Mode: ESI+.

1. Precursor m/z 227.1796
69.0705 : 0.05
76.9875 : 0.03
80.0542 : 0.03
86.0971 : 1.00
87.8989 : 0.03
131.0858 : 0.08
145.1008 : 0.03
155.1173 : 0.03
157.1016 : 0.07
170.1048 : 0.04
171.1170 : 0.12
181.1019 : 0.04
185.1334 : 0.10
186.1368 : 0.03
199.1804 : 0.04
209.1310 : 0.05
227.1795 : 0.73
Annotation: Neutral losses: C4H8 to 171.1170. Small ions: 171.1170 C13H15+, 157.1016 C12H13+, 131.0858 C10H11+. No formula scored well. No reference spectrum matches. Retention time: 2.7 min.

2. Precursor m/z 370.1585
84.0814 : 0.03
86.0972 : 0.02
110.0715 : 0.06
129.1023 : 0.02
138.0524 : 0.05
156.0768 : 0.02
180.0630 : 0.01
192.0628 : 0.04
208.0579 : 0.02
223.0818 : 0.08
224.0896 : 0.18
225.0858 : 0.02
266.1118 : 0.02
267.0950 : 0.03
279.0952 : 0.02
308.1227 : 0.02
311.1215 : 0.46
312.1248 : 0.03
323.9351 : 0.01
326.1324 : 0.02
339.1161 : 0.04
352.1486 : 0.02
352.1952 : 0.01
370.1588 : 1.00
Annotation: Tentative composition C14H25N3NaO7+. This ion alone may not settle the call. Retention time: 0.4 min.
Peak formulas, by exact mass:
  84.0814 = C5H10N+
  110.0715 = C5H8N3+
  138.0524 = C5H9NNaO2+
  223.0818 = C8H15O7+ (C6H10N3Na lost)
  224.0896 = C9H15NNaO4+ (C5H10N2O3 lost)
  267.0950 = C10H16N2NaO5+ (C4H9NO2 lost)
  279.0952 = C11H16N2NaO5+ (C3H9NO2 lost)
  308.1227 = C12H19N3NaO5+ (C2H6O2 lost)
  311.1215 = C12H20N2NaO6+ (C2H5NO lost)
  326.1324 = C12H21N3NaO6+ (C2H4O lost)
  339.1161 = C13H20N2NaO7+ (CH5N lost)
  352.1486 = C14H23N3NaO6+ (H2O lost)
  370.1588 = C14H25N3NaO7+ precursor

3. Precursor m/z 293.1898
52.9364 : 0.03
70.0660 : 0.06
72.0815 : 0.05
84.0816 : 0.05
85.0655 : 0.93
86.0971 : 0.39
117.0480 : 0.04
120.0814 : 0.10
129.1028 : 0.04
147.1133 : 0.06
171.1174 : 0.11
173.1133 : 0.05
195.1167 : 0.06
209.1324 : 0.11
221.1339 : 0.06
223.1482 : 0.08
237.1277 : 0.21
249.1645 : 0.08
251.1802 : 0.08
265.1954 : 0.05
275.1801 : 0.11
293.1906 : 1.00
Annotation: Neutral losses: H2O to 275.1801, C4H8 to 237.1277. Small ions: 171.1174 C13H15+, 147.1133 C6H15N2O2+, 86.0971 C5H12N+, 85.0655 C5H9O+, 84.0816 C5H10N+, 72.0815 C4H10N+, 70.0660 C4H8N+. Commonly read as 86.0971 (leucine or isoleucine immonium), though other structures fit. No formula scored well. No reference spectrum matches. Retention time: 2.7 min.

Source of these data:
Species: Rattus norvegicus
Mass spectrometer: Q Exactive
Run details: material: feces; strain: Sprague Dawley; method: C18 reverse phase, positive mode, Q Exactive; extract: methanol-water methanol-water (1:1); latitude and longitude as deposited: 42.06 N, 87.67 W; time: time point 4; treatment: prebiotic diet (GOS and polydextrose); sleep: sleep deprivation
Study: ONR Primary - Stool and Plasma
